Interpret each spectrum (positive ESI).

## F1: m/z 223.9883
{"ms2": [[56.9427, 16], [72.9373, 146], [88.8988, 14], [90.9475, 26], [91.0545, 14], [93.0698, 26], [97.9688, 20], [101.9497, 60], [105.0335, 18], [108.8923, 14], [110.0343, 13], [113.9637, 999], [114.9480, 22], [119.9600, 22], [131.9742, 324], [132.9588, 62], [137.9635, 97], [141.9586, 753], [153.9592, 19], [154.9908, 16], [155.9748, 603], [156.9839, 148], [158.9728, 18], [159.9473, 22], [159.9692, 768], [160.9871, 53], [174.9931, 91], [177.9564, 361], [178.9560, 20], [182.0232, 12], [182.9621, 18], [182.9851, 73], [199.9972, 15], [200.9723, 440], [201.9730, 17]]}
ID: Reads as inorganic or metal-containing ion. (p = 0.80). It comes off at 349 s.

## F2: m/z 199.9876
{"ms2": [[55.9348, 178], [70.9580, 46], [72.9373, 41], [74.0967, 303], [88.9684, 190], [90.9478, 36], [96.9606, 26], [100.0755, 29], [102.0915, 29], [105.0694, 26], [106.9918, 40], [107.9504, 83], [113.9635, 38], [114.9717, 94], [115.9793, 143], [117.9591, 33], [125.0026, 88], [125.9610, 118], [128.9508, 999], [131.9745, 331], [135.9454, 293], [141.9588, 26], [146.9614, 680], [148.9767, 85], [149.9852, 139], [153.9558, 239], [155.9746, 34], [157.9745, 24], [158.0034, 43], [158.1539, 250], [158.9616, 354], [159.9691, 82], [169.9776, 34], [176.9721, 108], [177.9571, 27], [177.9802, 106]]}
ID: Reads as inorganic or metal-containing ion. (p = 0.80). It comes off at 350 s.

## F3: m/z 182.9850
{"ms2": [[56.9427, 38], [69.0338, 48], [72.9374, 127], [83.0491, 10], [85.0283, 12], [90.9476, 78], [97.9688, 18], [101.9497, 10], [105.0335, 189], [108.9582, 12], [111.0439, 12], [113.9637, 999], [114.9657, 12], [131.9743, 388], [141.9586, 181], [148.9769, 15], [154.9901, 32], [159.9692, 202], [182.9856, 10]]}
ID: Reads as inorganic or metal-containing ion. (p = 0.80). It comes off at 351 s.

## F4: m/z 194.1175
{"ms2": [[58.0655, 177, "C3H8N+"], [89.0595, 13], [107.0490, 27, "C7H7O+"], [111.9684, 28], [112.9668, 13], [116.9677, 19], [129.9789, 15], [135.0440, 546, "C8H7O2+"], [136.0472, 23], [194.1175, 999, "precursor"]]}
ID: Tentatively (4-carboxyphenyl)methyl-trimethylazanium, C[N+](C)(C)Cc1ccc(C(=O)O)cc1 (C11H16NO2, [M]+). (p = 0.58). It comes off at 351 s.
Ranked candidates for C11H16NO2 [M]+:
  (4-carboxyphenyl)methyl-trimethylazanium, C[N+](C)(C)Cc1ccc(C(=O)O)cc1: 0.58
  (3-carboxyphenyl)methyl-trimethylazanium, C[N+](C)(C)Cc1cccc(C(=O)O)c1: 0.06
  something else: 0.36

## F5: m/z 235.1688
{"ms2": [[57.0704, 108, "C4H9+"], [58.9609, 59], [99.9867, 56], [105.0336, 233, "C7H5O+"], [114.9026, 53], [145.1288, 62], [154.8527, 55], [179.1071, 320, "C11H15O2+"], [235.1692, 999, "precursor"]]}
ID: Tentatively 3,5-Ditert-butyl-4-hydroxybenzaldehyde, CC(C)(C)c1cc(C=O)cc(C(C)(C)C)c1O or a related isomer (C15H22O2, [M+H]+). (p = 0.66). It comes off at 356 s.
Ranked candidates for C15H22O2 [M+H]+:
  3,5-Ditert-butyl-4-hydroxybenzaldehyde, CC(C)(C)c1cc(C=O)cc(C(C)(C)C)c1O: 0.49
  CC(C)(C)Oc1ccccc1C(=O)C(C)(C)C: 0.04
  butyl 3-tert-butylbenzoate, CCCCOC(=O)c1cccc(C(C)(C)C)c1: 0.03
  something else: 0.44

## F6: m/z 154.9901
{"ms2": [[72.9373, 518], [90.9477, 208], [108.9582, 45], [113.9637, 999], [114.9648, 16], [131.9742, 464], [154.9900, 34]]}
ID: Reads as inorganic or metal-containing ion. (p = 0.80). It comes off at 358 s.

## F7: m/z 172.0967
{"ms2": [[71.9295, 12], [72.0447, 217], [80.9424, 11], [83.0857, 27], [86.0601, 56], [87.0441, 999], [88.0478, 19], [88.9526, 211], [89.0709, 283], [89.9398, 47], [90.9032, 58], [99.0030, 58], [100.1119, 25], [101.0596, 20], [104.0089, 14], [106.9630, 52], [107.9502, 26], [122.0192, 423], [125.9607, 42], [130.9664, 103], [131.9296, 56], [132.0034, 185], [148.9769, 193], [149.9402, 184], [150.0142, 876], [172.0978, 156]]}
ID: Best ion formula, uncertain: C8H14NO3+. Much of the strong signal is not assigned to this ion. It comes off at 358 s.

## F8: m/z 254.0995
{"ms2": [[55.9821, 14], [67.0773, 12], [81.0699, 20], [87.0441, 638, "C4H7O2+"], [92.0768, 15], [101.0596, 83, "C5H9O2+"], [158.0811, 15], [172.0968, 999, "C8H14NO3+"], [173.1002, 25], [186.1128, 112, "C9H16NO3+"], [194.0778, 33], [254.0994, 147, "precursor"]]}
ID: Tentatively 2-[acetyl(2-acetyloxyethyl)amino]ethyl acetate, CC(=O)OCCN(CCOC(C)=O)C(C)=O (C10H17NO5, [M+Na]+). Class: Carboxylic acids and derivatives. (p = 0.65). It comes off at 360 s.
Ranked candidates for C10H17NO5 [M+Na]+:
  2-[acetyl(2-acetyloxyethyl)amino]ethyl acetate, CC(=O)OCCN(CCOC(C)=O)C(C)=O: 0.65
  something else: 0.35

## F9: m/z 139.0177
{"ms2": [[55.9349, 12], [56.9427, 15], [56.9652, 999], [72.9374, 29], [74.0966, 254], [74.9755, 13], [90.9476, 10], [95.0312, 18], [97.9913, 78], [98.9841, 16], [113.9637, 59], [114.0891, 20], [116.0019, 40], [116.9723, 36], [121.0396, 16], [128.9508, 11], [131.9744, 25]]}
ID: Reads as inorganic or metal-containing ion. (p = 0.80). It comes off at 361 s.

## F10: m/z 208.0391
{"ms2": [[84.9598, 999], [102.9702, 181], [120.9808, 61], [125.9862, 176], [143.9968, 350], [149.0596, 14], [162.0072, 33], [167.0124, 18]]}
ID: Likely calcium adduct ion: CaC7H10N3O2+. (p = 0.80). It comes off at 361 s.

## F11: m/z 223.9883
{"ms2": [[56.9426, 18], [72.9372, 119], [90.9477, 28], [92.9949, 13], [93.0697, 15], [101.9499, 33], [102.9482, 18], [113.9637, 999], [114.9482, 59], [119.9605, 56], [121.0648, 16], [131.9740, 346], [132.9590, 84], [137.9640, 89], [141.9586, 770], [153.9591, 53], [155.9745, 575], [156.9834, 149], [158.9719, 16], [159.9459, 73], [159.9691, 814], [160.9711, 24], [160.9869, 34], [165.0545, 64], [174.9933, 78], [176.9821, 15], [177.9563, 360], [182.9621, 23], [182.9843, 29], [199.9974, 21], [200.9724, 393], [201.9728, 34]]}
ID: Reads as inorganic or metal-containing ion. (p = 0.80). It comes off at 361 s.

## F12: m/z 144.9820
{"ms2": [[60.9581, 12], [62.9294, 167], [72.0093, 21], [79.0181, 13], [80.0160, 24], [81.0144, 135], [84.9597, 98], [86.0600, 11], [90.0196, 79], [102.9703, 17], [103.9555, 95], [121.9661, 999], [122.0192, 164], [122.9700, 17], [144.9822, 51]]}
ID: Reads as inorganic or metal-containing ion. A better scan would help confirm this. (p = 0.78). It comes off at 362 s.

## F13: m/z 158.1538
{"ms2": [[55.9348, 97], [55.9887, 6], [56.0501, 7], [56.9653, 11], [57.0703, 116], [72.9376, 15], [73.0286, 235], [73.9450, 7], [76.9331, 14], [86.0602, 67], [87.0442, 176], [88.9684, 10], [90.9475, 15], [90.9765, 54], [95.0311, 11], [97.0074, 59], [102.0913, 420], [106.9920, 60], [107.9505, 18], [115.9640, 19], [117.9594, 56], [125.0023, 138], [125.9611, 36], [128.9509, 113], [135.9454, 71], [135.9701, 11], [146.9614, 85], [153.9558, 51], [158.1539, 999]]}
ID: Likely formula C9H19NO ([M+H]+, ion C9H20NO+). It comes off at 362 s.

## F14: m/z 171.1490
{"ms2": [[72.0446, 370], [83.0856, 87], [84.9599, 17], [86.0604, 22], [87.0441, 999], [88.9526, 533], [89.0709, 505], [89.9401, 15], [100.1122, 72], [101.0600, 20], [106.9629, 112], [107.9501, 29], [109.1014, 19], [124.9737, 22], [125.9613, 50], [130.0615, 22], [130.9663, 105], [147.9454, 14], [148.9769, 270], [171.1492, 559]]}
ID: Likely formula C9H18N2O ([M+H]+, ion C9H19N2O+). Much of the strong signal is not assigned to this ion. It comes off at 363 s.

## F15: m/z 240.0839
{"ms2": [[57.0701, 20], [69.0700, 15], [71.0857, 14], [73.0286, 31], [84.9596, 24], [86.0600, 26], [87.0441, 743, "C4H7O2+"], [88.0475, 15], [89.0595, 29], [95.0861, 19], [146.1687, 21], [158.0811, 325, "C7H12NO3+"], [172.0967, 999, "C8H14NO3+"], [173.1004, 33], [240.0846, 117, "precursor"]]}
ID: Likely formula C9H15NO5 ([M+Na]+, ion C9H15NNaO5+). This ion alone may not settle the call. (p = 0.81). It comes off at 370 s.

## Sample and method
Sample origin: Mus musculus
Acquired on: Q Exactive
Preparation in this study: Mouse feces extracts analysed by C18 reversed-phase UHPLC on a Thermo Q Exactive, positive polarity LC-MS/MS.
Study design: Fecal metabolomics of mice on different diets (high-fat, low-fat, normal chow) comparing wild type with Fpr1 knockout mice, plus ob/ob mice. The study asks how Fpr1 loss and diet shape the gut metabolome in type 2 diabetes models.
This injection: material: feces; genotype: wild type; medium: low-fat diet
Title: SEED - Fpr1
